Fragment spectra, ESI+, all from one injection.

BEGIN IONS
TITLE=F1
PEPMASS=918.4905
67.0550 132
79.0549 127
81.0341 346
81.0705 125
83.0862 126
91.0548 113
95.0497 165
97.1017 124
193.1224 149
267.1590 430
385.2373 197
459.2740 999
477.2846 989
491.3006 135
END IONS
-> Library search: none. Formula: undetermined. Small ions: 97.1017 C7H13+, 95.0497 C6H7O+, 91.0548 C7H7+. CE 27.5.

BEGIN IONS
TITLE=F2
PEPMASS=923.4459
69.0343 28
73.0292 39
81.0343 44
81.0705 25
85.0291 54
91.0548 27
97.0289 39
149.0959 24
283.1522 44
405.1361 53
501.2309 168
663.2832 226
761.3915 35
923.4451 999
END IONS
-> Likely formula C41H72O21 ([M+Na]+, ion C41H72NaO21+). Estimated probability 0.81. CE 27.5.

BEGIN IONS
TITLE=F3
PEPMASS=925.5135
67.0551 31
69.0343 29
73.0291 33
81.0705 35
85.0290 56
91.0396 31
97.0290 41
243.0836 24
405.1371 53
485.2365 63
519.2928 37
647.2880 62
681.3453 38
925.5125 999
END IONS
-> Tentative composition C46H78NaO17+. Estimated probability 0.56. CE 27.5.

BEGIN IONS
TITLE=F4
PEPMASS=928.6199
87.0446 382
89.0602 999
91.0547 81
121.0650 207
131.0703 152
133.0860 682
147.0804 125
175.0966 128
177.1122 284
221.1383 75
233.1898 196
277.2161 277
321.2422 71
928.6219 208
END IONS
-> Tentatively CC(C)(C)CC(C)(C)c1ccc(OCCOCCOCCOCCOCCOCCOCCOCCOCCOCCOCCOCCOCCOCCOCCOCCO)cc1 or a related isomer (C46H86O17, [M+NH4]+). Estimated probability 0.51. CE 27.5.
Structure candidates for C46H86O17 [M+NH4]+, most likely first: CC(C)(C)CC(C)(C)c1ccc(OCCOCCOCCOCCOCCOCCOCCOCCOCCOCCOCCOCCOCCOCCOCCOCCO)cc1, p=32% | CCCCCCCCc1ccc(OCCOCCOCCOCCOCCOCCOCCOCCOCCOCCOCCOCCOCCOCCOCCOCCO)cc1, p=14% | none of these, p=54%

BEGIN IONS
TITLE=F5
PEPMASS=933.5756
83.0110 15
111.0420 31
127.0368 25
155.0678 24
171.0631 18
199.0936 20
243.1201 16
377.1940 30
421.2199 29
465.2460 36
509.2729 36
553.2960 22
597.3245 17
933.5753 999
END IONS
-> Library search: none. Formula: undetermined. CE 27.5.

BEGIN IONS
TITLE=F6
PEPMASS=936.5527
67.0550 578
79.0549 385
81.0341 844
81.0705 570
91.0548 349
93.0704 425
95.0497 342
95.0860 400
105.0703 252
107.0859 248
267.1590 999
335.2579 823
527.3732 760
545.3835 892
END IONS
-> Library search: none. Formula: undetermined. Small ions: 107.0859 C8H11+, 105.0703 C8H9+, 95.0860 C7H11+, 95.0497 C6H7O+, 93.0704 C7H9+, 91.0548 C7H7+. Commonly read as 91.0548 (benzyl or tropylium), though other structures fit. CE 27.5.

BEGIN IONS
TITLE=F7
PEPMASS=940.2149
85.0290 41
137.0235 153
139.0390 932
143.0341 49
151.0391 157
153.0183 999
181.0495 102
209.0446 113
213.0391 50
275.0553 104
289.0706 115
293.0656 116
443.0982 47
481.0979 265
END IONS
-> Peaks explained: 481.0979 C21H21O13+, 293.0656 C14H13O7+, 153.0183 C7H5O4+, 151.0391 C8H7O3+, 139.0390 C7H7O3+, 137.0235 C7H5O3+. Tentative composition C43H42NO23+. Estimated probability 0.60. CE 27.5.

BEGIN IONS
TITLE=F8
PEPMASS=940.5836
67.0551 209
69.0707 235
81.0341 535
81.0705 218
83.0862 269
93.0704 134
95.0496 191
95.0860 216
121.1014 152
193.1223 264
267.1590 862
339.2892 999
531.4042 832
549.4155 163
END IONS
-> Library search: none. Formula: undetermined. Small ions: 121.1014 C9H13+, 95.0860 C7H11+, 95.0496 C6H7O+, 93.0704 C7H9+. CE 27.5.

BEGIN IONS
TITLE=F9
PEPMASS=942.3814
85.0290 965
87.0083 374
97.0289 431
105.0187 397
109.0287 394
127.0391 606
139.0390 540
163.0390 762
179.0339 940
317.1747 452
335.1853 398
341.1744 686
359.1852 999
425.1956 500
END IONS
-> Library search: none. Formula: undetermined. Small ions: 139.0390 C7H7O3+, 127.0391 C6H7O3+, 109.0287 C6H5O2+, 105.0187 C3H5O4+, 97.0289 C5H5O2+, 87.0083 C3H3O3+. CE 27.5.

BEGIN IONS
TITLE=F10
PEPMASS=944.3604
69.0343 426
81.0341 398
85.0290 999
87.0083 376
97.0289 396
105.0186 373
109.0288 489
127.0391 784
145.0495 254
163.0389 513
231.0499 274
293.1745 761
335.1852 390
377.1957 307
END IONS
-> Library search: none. Formula: undetermined. Small ions: 145.0495 C6H9O4+, 127.0391 C6H7O3+, 109.0288 C6H5O2+, 105.0186 C3H5O4+, 97.0289 C5H5O2+, 87.0083 C3H3O3+, 85.0290 C4H5O2+. CE 27.5.

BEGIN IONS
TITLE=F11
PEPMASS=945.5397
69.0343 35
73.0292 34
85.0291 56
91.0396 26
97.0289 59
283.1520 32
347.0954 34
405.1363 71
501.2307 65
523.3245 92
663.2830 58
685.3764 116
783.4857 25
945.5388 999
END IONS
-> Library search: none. Formula: undetermined. Neutral losses: C6H10O5 to 783.4857. Small ions: 97.0289 C5H5O2+, 91.0396 C3H7O3+. CE 27.5.

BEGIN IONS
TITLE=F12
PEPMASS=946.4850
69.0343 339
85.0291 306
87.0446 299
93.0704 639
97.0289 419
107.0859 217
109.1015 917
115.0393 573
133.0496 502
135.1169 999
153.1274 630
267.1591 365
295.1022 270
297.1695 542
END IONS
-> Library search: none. Formula: undetermined. Small ions: 153.1274 C10H17O+, 135.1169 C10H15+, 133.0496 C5H9O4+, 115.0393 C5H7O3+, 109.1015 C8H13+, 97.0289 C5H5O2+, 93.0704 C7H9+, 87.0446 C4H7O2+. CE 27.5.

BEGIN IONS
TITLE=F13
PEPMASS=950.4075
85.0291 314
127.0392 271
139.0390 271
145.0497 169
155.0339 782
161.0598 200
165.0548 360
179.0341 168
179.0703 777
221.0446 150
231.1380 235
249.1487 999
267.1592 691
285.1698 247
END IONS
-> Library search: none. Formula: undetermined. Small ions: 155.0339 C7H7O4+, 145.0497 C6H9O4+, 139.0390 C7H7O3+, 127.0392 C6H7O3+. CE 27.5.

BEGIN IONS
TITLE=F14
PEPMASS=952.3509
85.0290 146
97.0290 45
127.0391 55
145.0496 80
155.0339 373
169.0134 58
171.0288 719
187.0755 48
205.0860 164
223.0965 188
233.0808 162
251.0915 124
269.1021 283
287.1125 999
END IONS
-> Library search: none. Formula: undetermined. Small ions: 171.0288 C7H7O5+, 155.0339 C7H7O4+, 145.0496 C6H9O4+, 127.0391 C6H7O3+. CE 27.5.

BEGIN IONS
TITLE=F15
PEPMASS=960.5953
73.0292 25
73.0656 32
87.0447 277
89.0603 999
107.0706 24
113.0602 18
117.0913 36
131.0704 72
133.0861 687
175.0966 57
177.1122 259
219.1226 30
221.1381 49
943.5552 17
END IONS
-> Main product ions: 177.1122 C8H17O4+, 175.0966 C8H15O4+, 133.0861 C6H13O3+, 131.0704 C6H11O3+, 89.0603 C4H9O2+, 87.0447 C4H7O2+. [M+NH4]+ of C42H86O22, probably OCCOCCOCCOCCOCCOCCOCCOCCOCCOCCOCCOCCOCCOCCOCCOCCOCCOCCOCCOCCOCCO. Likely class: Organooxygen compounds. Estimated probability 0.77. CE 27.5.
Structure candidates for C42H86O22 [M+NH4]+, most likely first: OCCOCCOCCOCCOCCOCCOCCOCCOCCOCCOCCOCCOCCOCCOCCOCCOCCOCCOCCOCCOCCO, p=77% | none of these, p=23%

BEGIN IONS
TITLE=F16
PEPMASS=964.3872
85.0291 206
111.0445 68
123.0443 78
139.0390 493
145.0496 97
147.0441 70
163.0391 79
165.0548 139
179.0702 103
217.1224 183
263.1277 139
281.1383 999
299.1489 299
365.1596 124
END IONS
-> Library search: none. Formula: undetermined. Small ions: 145.0496 C6H9O4+, 139.0390 C7H7O3+, 123.0443 C7H7O2+, 111.0445 C6H7O2+. CE 27.5.

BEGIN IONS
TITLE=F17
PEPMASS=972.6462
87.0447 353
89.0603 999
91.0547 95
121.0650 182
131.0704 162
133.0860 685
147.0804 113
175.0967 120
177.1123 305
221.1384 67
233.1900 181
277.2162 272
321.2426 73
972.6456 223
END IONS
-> Likely formula C48H90O18 ([M+NH4]+, ion C48H94NO18+). Estimated probability 0.71. CE 27.5.
Structure candidates for C48H90O18 [M+NH4]+, most likely first: CC(C)(C)CC(C)(C)c1ccc(OCCOCCOCCOCCOCCOCCOCCOCCOCCOCCOCCOCCOCCOCCOCCOCCOCCO)cc1, p=41% | CCCCCCCCc1ccc(OCCOCCOCCOCCOCCOCCOCCOCCOCCOCCOCCOCCOCCOCCOCCOCCOCCO)cc1, p=9% | none of these, p=50%

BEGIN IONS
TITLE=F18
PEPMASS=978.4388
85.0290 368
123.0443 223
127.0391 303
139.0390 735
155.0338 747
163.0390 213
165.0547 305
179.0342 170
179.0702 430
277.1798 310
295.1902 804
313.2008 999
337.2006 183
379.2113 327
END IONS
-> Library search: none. Formula: undetermined. Small ions: 155.0338 C7H7O4+, 139.0390 C7H7O3+, 127.0391 C6H7O3+, 123.0443 C7H7O2+. CE 27.5.

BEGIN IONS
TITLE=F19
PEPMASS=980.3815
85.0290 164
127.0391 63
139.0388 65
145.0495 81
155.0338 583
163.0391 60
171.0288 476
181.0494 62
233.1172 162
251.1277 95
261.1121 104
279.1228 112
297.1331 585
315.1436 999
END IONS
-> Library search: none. Formula: undetermined. Small ions: 171.0288 C7H7O5+, 155.0338 C7H7O4+, 145.0495 C6H9O4+, 139.0388 C7H7O3+, 127.0391 C6H7O3+. CE 27.5.

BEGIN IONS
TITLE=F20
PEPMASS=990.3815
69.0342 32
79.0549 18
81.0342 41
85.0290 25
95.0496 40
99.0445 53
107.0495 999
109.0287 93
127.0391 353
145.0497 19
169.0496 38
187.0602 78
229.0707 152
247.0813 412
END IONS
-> Peaks explained: 247.0813 C10H15O7+, 229.0707 C10H13O6+, 187.0602 C8H11O5+, 127.0391 C6H7O3+, 109.0287 C6H5O2+, 107.0495 C7H7O+. Tentatively CC(=O)OCC1OC(OC(CC(=O)OCc2ccc(OC3OC(CO)C(O)C(O)C3O)cc2)(CC(C)C)C(=O)OCc2ccc(OC3OC(CO)C(O)C(O)C3O)cc2)C(O)C(OC(C)=O)C1O or a related isomer (C44H60O24, [M+NH4]+). Likely class: Organooxygen compounds. Estimated probability 0.62. CE 27.5.
Structure candidates for C44H60O24 [M+NH4]+, most likely first: CC(=O)OCC1OC(OC(CC(=O)OCc2ccc(OC3OC(CO)C(O)C(O)C3O)cc2)(CC(C)C)C(=O)OCc2ccc(OC3OC(CO)C(O)C(O)C3O)cc2)C(O)C(OC(C)=O)C1O, p=62% | CCC(C)C(CC(=O)OCc1ccc(OC2OC(CO)C(O)C(O)C2O)cc1)(OC1OC(COC(C)=O)C(O)C(OC(C)=O)C1O)C(=O)OCc1ccc(OC2OC(CO)C(O)C(O)C2O)cc1, p=4% | none of these, p=34%

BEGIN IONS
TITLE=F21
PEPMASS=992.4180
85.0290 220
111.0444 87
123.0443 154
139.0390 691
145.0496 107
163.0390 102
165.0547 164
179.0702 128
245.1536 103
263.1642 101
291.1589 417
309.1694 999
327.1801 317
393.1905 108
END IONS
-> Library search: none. Formula: undetermined. Small ions: 145.0496 C6H9O4+, 139.0390 C7H7O3+, 123.0443 C7H7O2+, 111.0444 C6H7O2+. CE 27.5.

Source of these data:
Source given for the study: Ardisia japonica
Mass spectrometer: Q Exactive
Dataset: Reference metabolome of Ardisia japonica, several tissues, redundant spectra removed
